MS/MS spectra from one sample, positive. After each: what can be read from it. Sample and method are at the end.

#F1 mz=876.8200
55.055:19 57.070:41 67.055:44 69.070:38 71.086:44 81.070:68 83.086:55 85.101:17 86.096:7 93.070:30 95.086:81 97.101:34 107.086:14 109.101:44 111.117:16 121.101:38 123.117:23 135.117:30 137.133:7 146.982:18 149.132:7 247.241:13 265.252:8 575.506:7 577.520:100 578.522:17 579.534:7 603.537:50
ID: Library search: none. Formula: undetermined. Small ions: 149.132 C11H17+, 137.133 C10H17+, 135.117 C10H15+, 123.117 C9H15+, 121.101 C9H13+, 111.117 C8H15+, 109.101 C8H13+, 107.086 C8H11+, 97.101 C7H13+, 95.086 C7H11+, 93.070 C7H9+, 86.096 C5H12N+, 85.101 C6H13+, 83.086 C6H11+, 81.070 C6H9+, 71.086 C5H11+, 69.070 C5H9+, 67.055 C5H7+, 57.070 C4H9+, 55.055 C4H7+. tR 7.6 min.

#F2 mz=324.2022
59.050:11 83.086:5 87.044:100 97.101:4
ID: Ion C14H30NO7+, likely [M+NH4]+ of C14H26O7; structure open. Estimated probability 0.74. tR 7.6 min.
Annotated peaks: 59.050 C3H7O+; 83.086 C6H11+; 87.044 C4H7O2+; 97.101 C7H13+

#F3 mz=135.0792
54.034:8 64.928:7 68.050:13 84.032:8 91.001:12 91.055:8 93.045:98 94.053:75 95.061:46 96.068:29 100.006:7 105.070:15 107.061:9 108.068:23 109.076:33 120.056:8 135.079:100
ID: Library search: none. Formula: undetermined. Precursor loses HCN to 108.068. Small ions: 120.056 C6H6N3+, 107.061 C6H7N2+, 105.070 C8H9+, 95.061 C5H7N2+, 93.045 C5H5N2+, 91.055 C7H7+, 68.050 C4H6N+. tR 7.6 min.

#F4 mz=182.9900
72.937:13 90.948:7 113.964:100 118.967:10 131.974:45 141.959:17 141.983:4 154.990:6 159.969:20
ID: Reads as inorganic or metal-containing ion. Estimated probability 0.80. tR 7.7 min.

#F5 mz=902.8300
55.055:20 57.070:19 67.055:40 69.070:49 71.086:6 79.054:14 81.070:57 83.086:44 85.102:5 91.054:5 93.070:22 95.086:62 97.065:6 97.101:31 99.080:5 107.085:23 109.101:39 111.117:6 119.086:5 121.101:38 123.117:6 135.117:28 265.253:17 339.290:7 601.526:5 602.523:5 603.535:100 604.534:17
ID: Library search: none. Formula: undetermined. Small ions: 135.117 C10H15+, 123.117 C9H15+, 121.101 C9H13+, 119.086 C9H11+, 111.117 C8H15+, 109.101 C8H13+, 107.085 C8H11+, 97.101 C7H13+, 97.065 C6H9O+, 95.086 C7H11+, 93.070 C7H9+, 83.086 C6H11+, 81.070 C6H9+, 79.054 C6H7+, 71.086 C5H11+, 69.070 C5H9+, 67.055 C5H7+, 57.070 C4H9+, 55.055 C4H7+. tR 7.6 min.

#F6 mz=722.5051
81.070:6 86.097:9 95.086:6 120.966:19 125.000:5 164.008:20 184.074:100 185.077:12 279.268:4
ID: Best ion formula, uncertain: C39H74NNaO7P+. Likely class: Glycerophospholipids. Estimated probability 0.84. tR 7.7 min.
Annotated peaks: 81.070 C6H9+; 86.097 C5H12N+; 95.086 C7H11+; 164.008 C2H8NNaO4P+; 279.268 C19H35O+

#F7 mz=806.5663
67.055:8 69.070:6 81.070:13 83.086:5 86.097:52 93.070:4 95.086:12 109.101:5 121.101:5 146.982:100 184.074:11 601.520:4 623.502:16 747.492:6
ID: Ion C44H82NNaO8P+, likely [M+Na]+ of C44H82NO8P; structure open. Likely class: Glycerophospholipids. Estimated probability 0.83. tR 7.7 min.
Annotated peaks: 67.055 C5H7+; 69.070 C5H9+; 81.070 C6H9+; 83.086 C6H11+; 86.097 C5H12N+; 93.070 C7H9+; 95.086 C7H11+; 109.101 C8H13+; 121.101 C9H13+; 146.982 C2H5NaO4P+; 747.492 C41H73NaO8P+ (C3H9N lost)

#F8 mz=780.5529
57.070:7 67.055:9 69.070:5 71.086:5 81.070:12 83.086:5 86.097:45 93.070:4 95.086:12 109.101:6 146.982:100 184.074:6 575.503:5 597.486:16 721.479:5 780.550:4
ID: Ion C42H80NNaO8P+, likely [M+Na]+ of C42H80NO8P; structure open. Likely class: Glycerophospholipids. Estimated probability 0.90. tR 7.7 min.
Annotated peaks: 57.070 C4H9+; 67.055 C5H7+; 69.070 C5H9+; 71.086 C5H11+; 81.070 C6H9+; 83.086 C6H11+; 86.097 C5H12N+; 93.070 C7H9+; 95.086 C7H11+; 109.101 C8H13+; 146.982 C2H5NaO4P+; 721.479 C39H71NaO8P+ (C3H9N lost); 780.550 C42H80NNaO8P+ (precursor)

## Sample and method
Organism: Homo sapiens
Instrument: Q Exactive
Method: C18 positive ESI, Q Exactive
Data set: Amerindians UrbanizationGradient
